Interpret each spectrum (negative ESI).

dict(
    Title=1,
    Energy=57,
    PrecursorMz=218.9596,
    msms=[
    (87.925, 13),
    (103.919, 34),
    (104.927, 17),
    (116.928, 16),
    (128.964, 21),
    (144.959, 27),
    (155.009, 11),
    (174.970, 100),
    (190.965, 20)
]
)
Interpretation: Likely inorganic or metal-containing ion. Confidence 0.80. Observed at 1.6 min.

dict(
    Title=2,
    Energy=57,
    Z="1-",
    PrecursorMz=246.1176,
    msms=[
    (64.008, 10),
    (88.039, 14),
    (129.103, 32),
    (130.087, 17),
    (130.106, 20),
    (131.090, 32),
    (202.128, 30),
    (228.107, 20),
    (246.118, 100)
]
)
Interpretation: Ion formula C10H17N2O5-; adduct and structure open. The selected precursor is its M+1 isotope peak. Observed at 2.6 min.

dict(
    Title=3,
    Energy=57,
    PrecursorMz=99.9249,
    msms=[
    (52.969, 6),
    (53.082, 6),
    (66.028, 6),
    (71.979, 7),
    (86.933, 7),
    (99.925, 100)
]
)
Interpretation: Likely inorganic or metal-containing ion. Confidence 0.65. Observed at 3.5 min.

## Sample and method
Mass spectrometer: Thermo Q Exactive HF hybrid Orbitrap
Preparation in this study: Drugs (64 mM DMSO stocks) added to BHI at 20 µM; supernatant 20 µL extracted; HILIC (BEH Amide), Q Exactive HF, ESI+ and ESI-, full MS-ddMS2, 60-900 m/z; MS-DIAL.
Sample metadata: run type: medium control; medium: Brain Heart Infusion; dose: 20 µM; treatment: Disopyramidephosphate; material: bacterial growth medium
Project: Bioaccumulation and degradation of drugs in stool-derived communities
